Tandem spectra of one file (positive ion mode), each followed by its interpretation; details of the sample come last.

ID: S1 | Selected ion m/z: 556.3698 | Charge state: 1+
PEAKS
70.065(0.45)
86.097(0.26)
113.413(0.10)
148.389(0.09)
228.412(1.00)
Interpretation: Best ion formula, uncertain: C27H50N5O7+. Some main peaks are unassigned, so the spectrum may be mixed. Observed at 155 s. CE 50.

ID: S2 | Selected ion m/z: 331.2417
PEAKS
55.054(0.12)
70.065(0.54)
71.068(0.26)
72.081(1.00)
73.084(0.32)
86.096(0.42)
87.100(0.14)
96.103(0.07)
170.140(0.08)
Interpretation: Fragments with one fitting formula: 86.096 C5H12N+, 72.081 C4H10N+, 70.065 C4H8N+, 55.054 C4H7+. Observed at 156 s. CE 50.

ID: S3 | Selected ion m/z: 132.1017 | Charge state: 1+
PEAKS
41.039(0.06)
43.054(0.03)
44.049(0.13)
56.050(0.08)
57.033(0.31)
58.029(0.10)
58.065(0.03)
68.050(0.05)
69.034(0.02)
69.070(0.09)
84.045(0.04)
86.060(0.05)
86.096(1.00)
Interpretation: Likely Leucine, CC(C)CC(N)C(=O)O or a close isomer (C6H13NO2, [M+H]+). Likely class: Carboxylic acids and derivatives. Estimated probability 0.84. Observed at 151 s. CE 50.
Peaks: m/z 41.039 C3H5+ (loss of C3H9NO2); m/z 44.049 C2H6N+ (loss of C4H8O2); m/z 56.050 C3H6N+ (loss of C3H8O2); m/z 57.033 C3H5O+ (loss of C3H9NO); m/z 58.029 C2H4NO+ (loss of C4H10O); m/z 68.050 C4H6N+ (loss of C2H8O2); m/z 69.070 C5H9+ (loss of CH5NO2); m/z 86.060 C4H8NO+ (loss of C2H6O); m/z 86.096 C5H12N+ (loss of CH2O2)
Possible structures for C6H13NO2 [M+H]+ (probability): Leucine, CC(C)CC(N)C(=O)O: 84%; something else: 16%

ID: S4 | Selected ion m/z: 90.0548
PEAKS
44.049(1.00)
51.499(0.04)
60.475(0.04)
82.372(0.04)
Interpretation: C3H8NO2+; most likely C3H7NO2 as [M+H]+. No structure assigned. This scan alone may not settle the call. Estimated probability 0.78. Observed at 159 s. CE 50.
Peaks: m/z 44.049 C2H6N+ (loss of CH2O2)
Possible structures for C3H7NO2 [M+H]+ (probability): Alanine, CC(N)C(=O)O: 31%; something else: 69%

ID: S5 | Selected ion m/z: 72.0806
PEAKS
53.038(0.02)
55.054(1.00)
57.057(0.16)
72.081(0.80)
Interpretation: Ion formula C4H10N+; adduct and structure open. May be an in-source fragment. Estimated probability 1.00. Observed at 152 s. CE 50.
Peaks: m/z 55.054 C4H7+ (loss of NH3); m/z 72.081 C4H10N+ precursor

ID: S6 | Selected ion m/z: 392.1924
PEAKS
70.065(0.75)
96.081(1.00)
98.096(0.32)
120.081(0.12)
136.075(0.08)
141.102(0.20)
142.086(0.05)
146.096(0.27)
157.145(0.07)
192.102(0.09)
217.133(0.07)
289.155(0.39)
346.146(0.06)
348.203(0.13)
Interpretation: Best ion formula, uncertain: C18H26N5O5+. Estimated probability 0.53. Observed at 152 s. CE 50.
Peaks: m/z 70.065 C4H8N+; m/z 96.081 C6H10N+; m/z 98.096 C6H12N+; m/z 120.081 C8H10N+; m/z 136.075 C8H10NO+; m/z 141.102 C7H13N2O+; m/z 142.086 C7H12NO2+; m/z 146.096 C10H12N+; m/z 157.145 C7H17N4+; m/z 192.102 C11H14NO2+; m/z 217.133 C13H17N2O+ (loss of C5H9N3O4); m/z 289.155 C16H21N2O3+ (loss of C2H5N3O2); m/z 348.203 C17H26N5O3+ (loss of CO2)

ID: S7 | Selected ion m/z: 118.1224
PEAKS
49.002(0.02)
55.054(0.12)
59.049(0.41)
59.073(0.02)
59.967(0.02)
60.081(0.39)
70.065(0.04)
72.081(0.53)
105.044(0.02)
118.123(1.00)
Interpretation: C6H16NO+; most likely C6H16NO as [M]+. No structure assigned. Likely class: Organonitrogen compounds. Estimated probability 0.84. The spectrum may be mixed. Observed at 150 s. CE 50.
Peaks: m/z 55.054 C4H7+ (loss of C2H9NO); m/z 59.049 C3H7O+ (loss of C3H9N); m/z 60.081 C3H10N+ (loss of C3H6O); m/z 70.065 C4H8N+ (loss of C2H8O); m/z 72.081 C4H10N+ (loss of C2H6O); m/z 118.123 C6H16NO+ precursor
Possible structures for C6H16NO [M]+ (probability): 2-methylcholine, CC(O)C[N+](C)(C)C: 44%; 3-hydroxypropyl(trimethyl)azanium, C[N+](C)(C)CCCO: 26%; something else: 30%

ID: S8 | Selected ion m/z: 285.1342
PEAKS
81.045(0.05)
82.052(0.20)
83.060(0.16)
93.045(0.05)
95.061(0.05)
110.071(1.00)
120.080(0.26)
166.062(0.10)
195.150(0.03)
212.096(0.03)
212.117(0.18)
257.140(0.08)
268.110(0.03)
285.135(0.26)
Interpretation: Likely CYCLO(-HIS-PHE), O=C1NC(Cc2cnc[nH]2)C(=O)NC1Cc1ccccc1 or a close isomer (C15H16N4O2, [M+H]+). Likely class: Carboxylic acids and derivatives. Estimated probability 0.71. Observed at 155 s. CE 50.
Peaks: m/z 81.045 C4H5N2+; m/z 83.060 C4H7N2+; m/z 93.045 C5H5N2+ (loss of C10H12N2O2); m/z 95.061 C5H7N2+ (loss of C10H10N2O2); m/z 110.071 C5H8N3+ (loss of C10H9NO2); m/z 120.080 C8H10N+ (loss of C7H7N3O2); m/z 166.062 C7H8N3O2+ (loss of C8H9N); m/z 212.117 C13H14N3+ (loss of C2H3NO2); m/z 257.140 C14H17N4O+ (loss of CO); m/z 285.135 C15H17N4O2+ precursor
Possible structures (probability): CYCLO(-HIS-PHE), O=C1NC(Cc2cnc[nH]2)C(=O)NC1Cc1ccccc1 as [M+H]+: 71%; Phe-his, NC(Cc1ccccc1)C(=O)NC(Cc1cnc[nH]1)C(=O)O as [M+H-H2O]+: 9%; something else: 20%

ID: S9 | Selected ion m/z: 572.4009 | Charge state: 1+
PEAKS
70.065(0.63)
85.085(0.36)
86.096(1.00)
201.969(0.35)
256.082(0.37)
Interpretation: Best ion formula, uncertain: C28H54N5O7+. This scan alone may not settle the call. Estimated probability 0.80. Observed at 152 s. CE 50.
Peaks: m/z 70.065 C4H8N+; m/z 86.096 C5H12N+; m/z 256.082 C12H10N5O2+

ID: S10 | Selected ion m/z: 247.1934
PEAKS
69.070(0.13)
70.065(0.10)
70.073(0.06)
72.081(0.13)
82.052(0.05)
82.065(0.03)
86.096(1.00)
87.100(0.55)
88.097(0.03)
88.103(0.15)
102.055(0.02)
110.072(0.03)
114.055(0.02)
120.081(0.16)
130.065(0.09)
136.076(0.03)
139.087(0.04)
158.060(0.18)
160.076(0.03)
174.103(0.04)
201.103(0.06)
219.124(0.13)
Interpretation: Fragments with one fitting formula: 120.081 C8H10N+, 86.096 C5H12N+, 72.081 C4H10N+, 70.065 C4H8N+, 69.070 C5H9+. The spectrum may be mixed. Observed at 159 s. CE 50.

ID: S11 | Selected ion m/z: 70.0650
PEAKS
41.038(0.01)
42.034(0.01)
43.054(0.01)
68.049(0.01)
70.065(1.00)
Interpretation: C4H8N+; most likely C4H7N as [M+H]+. No structure assigned. Estimated probability 0.88. Observed at 152 s. CE 50.
Peaks: m/z 41.038 C3H5+ (loss of CH3N); m/z 42.034 C2H4N+ (loss of C2H4); m/z 43.054 C3H7+ (loss of HCN); m/z 70.065 C4H8N+ precursor
Possible structures for C4H7N [M+H]+ (probability): 1-Pyrroline, C1=NCCC1: 20%; something else: 80%

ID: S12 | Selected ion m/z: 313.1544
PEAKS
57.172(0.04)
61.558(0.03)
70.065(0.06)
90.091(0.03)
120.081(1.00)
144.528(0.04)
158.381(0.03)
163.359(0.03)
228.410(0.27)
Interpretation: C18H21N2O3+; most likely C18H20N2O3 as [M+H]+. No structure assigned. Estimated probability 0.88. Observed at 154 s. CE 50.
Peaks: m/z 70.065 C4H8N+; m/z 120.081 C8H10N+ (loss of C10H11NO3)
Possible structures for C18H20N2O3 [M+H]+ (probability): Phe-Phe, NC(Cc1ccccc1)C(=O)NC(Cc1ccccc1)C(=O)O: 34%; something else: 66%

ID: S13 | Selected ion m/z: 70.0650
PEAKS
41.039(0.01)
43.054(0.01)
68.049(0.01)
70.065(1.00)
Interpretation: Ion formula C4H8N+; adduct and structure open. May be an in-source fragment. Estimated probability 0.99. Observed at 162 s. CE 50.
Peaks: m/z 41.039 C3H5+ (loss of CH3N); m/z 43.054 C3H7+ (loss of HCN); m/z 70.065 C4H8N+ precursor

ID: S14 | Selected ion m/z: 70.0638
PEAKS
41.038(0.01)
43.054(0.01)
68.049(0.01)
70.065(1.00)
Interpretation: Best ion formula, uncertain: C4H8N+. Estimated probability 0.88. Observed at 158 s. CE 50.
Peaks: m/z 41.038 C3H5+ (loss of CH3N); m/z 43.054 C3H7+ (loss of HCN); m/z 70.065 C4H8N+ precursor

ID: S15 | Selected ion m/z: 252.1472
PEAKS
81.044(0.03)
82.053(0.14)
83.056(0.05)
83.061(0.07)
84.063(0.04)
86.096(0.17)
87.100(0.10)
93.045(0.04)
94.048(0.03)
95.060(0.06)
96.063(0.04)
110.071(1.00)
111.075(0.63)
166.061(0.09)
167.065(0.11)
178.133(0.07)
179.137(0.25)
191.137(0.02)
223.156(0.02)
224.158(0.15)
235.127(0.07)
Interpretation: Fragments with one fitting formula: 110.071 C5H8N3+, 95.060 C5H7N2+, 86.096 C5H12N+. The spectrum may be mixed. Observed at 160 s. CE 50.

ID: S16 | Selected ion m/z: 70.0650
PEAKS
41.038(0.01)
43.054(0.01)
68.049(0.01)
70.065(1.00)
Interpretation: Ion formula C4H8N+; adduct and structure open. Estimated probability 0.99. Observed at 157 s. CE 50.
Peaks: m/z 41.038 C3H5+ (loss of CH3N); m/z 43.054 C3H7+ (loss of HCN); m/z 70.065 C4H8N+ precursor

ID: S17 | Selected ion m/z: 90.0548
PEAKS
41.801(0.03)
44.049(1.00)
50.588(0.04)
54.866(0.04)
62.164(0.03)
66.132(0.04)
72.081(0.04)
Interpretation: Tentatively Alanine, CC(N)C(=O)O (C3H7NO2, [M+H]+). Likely class: Carboxylic acids and derivatives. Estimated probability 0.51. Observed at 154 s. CE 50.
Peaks: m/z 44.049 C2H6N+ (loss of CH2O2)
Possible structures for C3H7NO2 [M+H]+ (probability): Alanine, CC(N)C(=O)O: 51%; Sarcosine, CNCC(=O)O: 13%; something else: 36%

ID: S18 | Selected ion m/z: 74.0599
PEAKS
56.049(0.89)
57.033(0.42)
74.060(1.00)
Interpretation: C3H8NO+; most likely C3H7NO as [M+H]+. No structure assigned. Estimated probability 0.89. Observed at 155 s. CE 50.
Peaks: m/z 56.049 C3H6N+ (loss of H2O); m/z 57.033 C3H5O+ (loss of NH3); m/z 74.060 C3H8NO+ precursor
Possible structures for C3H7NO [M+H]+ (probability): Aminoacetone, CC(=O)CN: 39%; Propanamide, CCC(N)=O: 9%; 2-aminoprop-2-en-1-ol, C=C(N)CO: 3%; something else: 49%

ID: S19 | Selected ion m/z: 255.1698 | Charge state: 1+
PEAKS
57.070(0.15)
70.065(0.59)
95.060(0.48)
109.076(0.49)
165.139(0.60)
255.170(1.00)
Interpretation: Best ion formula, uncertain: C13H23N2O3+. Likely class: Carboxylic acids and derivatives. Estimated probability 0.81. Observed at 161 s. CE 50.
Peaks: m/z 57.070 C4H9+ (loss of C9H14N2O3); m/z 70.065 C4H8N+ (loss of C9H15NO3); m/z 95.060 C5H7N2+ (loss of C8H16O3); m/z 109.076 C6H9N2+ (loss of C7H14O3); m/z 255.170 C13H23N2O3+ precursor
Possible structures for C13H22N2O3 [M+H]+ (probability): O=C(O)C1CCC(CNC(=O)C2CCCN2)CC1: 13%; O=C(NC1(C(=O)O)CCCCCC1)C1CCCN1: 3%; something else: 84%

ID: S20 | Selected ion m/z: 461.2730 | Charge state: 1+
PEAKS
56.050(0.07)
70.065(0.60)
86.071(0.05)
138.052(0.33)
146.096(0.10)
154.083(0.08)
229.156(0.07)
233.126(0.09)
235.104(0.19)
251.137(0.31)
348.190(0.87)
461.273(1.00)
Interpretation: C22H38N4NaO5+; most likely C22H38N4O5 as [M+Na]+. No structure assigned. Estimated probability 0.86. Observed at 154 s. CE 50.
Peaks: m/z 56.050 C3H6N+; m/z 70.065 C4H8N+; m/z 86.071 C3H8N3+; m/z 138.052 C5H9NNaO2+; m/z 146.096 C10H12N+; m/z 154.083 C6H13NNaO2+; m/z 229.156 C14H22NaO+; m/z 233.126 C11H18N2NaO2+; m/z 235.104 C10H16N2NaO3+; m/z 251.137 C11H20N2NaO3+; m/z 348.190 C16H27N3NaO4+ (loss of C6H11NO); m/z 461.273 C22H38N4NaO5+ precursor
Possible structures for C22H38N4O5 [M+Na]+ (probability): CC(C)CC(N)C(=O)N1CCCC1C(=O)N1CCCC1C(=O)NC(CC(C)C)C(=O)O: 5%; CCC(C)C(N)C(=O)N1CCCC1C(=O)N1CCCC1C(=O)NC(C(=O)O)C(C)CC (in silico): 4%; CCC(C)C(N)C(=O)N1CCCC1C(=O)N1CCCC1C(=O)NC(CC(C)C)C(=O)O (in silico): 4%; something else: 87%

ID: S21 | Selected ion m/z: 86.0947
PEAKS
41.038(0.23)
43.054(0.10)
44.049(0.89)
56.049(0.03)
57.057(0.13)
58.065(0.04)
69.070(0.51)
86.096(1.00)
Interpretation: C5H12N+; most likely C5H11N as [M+H]+. No structure assigned. Estimated probability 0.83. Observed at 157 s. CE 50.
Peaks: m/z 41.038 C3H5+ (loss of C2H7N); m/z 43.054 C3H7+ (loss of C2H5N); m/z 44.049 C2H6N+ (loss of C3H6); m/z 58.065 C3H8N+ (loss of C2H4); m/z 69.070 C5H9+ (loss of NH3); m/z 86.096 C5H12N+ precursor
Possible structures for C5H11N [M+H]+ (probability): Piperidine, C1CCNCC1: 11%; something else: 89%

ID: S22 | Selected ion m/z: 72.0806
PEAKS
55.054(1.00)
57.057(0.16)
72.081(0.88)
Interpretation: Ion formula C4H10N+; adduct and structure open. May be an in-source fragment. Estimated probability 1.00. Observed at 157 s. CE 50.
Peaks: m/z 55.054 C4H7+ (loss of NH3); m/z 72.081 C4H10N+ precursor

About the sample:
Sample origin: Escherichia coli
Mass spectrometer: Thermo Orbitrap Exploris 240
Sample metadata: material: culture supernatant; dose: 4x MIC; strain: clinical isolate; time: 4 h
Study: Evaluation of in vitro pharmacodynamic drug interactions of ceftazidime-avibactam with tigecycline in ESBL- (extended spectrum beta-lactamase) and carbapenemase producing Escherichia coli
